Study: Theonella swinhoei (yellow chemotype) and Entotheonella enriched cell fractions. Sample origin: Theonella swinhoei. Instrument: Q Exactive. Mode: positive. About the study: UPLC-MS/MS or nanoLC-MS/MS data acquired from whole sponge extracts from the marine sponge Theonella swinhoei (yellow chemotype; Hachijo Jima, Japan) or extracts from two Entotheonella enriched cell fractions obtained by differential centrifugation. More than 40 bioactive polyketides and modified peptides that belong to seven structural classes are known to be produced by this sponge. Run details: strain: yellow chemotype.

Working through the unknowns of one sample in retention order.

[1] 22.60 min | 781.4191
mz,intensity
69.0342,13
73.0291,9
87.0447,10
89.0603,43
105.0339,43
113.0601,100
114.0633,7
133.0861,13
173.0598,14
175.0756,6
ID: By mass alone: 89.0603 C4H9O2+, 87.0447 C4H7O2+, 73.0291 C3H5O2+. Often a marker: 89.0603 (polyethylene glycol unit); isomers are possible.

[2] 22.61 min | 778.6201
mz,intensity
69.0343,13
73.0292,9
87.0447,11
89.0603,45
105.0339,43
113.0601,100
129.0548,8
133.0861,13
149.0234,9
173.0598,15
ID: By mass alone: 89.0603 C4H9O2+, 87.0447 C4H7O2+, 73.0292 C3H5O2+. Often a marker: 89.0603 (polyethylene glycol unit); isomers are possible.

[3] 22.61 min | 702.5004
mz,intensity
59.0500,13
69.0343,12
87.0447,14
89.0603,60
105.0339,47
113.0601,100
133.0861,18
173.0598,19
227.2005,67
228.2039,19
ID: Likely CCCCCCCCCCCC(=O)OCCOCCOCCOCCOCCOCCOCCOCCOCCOCCOCCO or a close isomer (C34H68O13, [M+NH4]+). Confidence 0.71.
Structure candidates for C34H68O13 [M+NH4]+, most likely first: CCCCCCCCCCCC(=O)OCCOCCOCCOCCOCCOCCOCCOCCOCCOCCOCCO: 71%; not listed: 29%
Peaks: 227.2005 C14H27O2+; 113.0601 C6H9O2+; 105.0339 C7H5O+; 89.0603 C4H9O2+; 87.0447 C4H7O2+; 69.0343 C4H5O+; 59.0500 C3H7O+

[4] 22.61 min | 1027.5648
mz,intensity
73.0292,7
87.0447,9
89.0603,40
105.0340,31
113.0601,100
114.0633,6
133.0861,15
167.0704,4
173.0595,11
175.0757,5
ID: By mass alone: 89.0603 C4H9O2+, 87.0447 C4H7O2+, 73.0292 C3H5O2+. Often a marker: 89.0603 (polyethylene glycol unit); isomers are possible.

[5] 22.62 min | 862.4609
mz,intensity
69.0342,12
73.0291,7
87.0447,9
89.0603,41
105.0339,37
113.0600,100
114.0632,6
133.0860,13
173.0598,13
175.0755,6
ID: By mass alone: 89.0603 C4H9O2+, 87.0447 C4H7O2+, 73.0291 C3H5O2+. Often a marker: 89.0603 (polyethylene glycol unit); isomers are possible.

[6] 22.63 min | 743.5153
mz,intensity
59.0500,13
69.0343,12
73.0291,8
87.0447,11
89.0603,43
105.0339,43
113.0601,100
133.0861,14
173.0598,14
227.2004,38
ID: Ion formula probably C37H75O14+. Confidence 0.56.
Structure candidates for C37H74O14 [M+H]+, most likely first: CCCCCCCCCCCC(=O)OCCOCCOCCOCCOCCOCCOCCOCCOCCOCCOCCOCCOC: 39%; not listed: 61%
Peaks: 227.2004 C14H27O2+; 113.0601 C6H9O2+; 105.0339 C7H5O+; 89.0603 C4H9O2+; 87.0447 C4H7O2+; 73.0291 C3H5O2+; 69.0343 C4H5O+; 59.0500 C3H7O+

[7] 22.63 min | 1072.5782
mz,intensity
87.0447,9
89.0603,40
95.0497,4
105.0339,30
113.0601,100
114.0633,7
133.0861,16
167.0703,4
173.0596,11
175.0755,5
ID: By mass alone: 89.0603 C4H9O2+, 87.0447 C4H7O2+. Often a marker: 89.0603 (polyethylene glycol unit); isomers are possible.

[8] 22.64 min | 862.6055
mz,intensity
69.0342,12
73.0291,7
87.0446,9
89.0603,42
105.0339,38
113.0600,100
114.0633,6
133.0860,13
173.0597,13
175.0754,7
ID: By mass alone: 89.0603 C4H9O2+, 87.0446 C4H7O2+, 73.0291 C3H5O2+. Often a marker: 89.0603 (polyethylene glycol unit); isomers are possible.
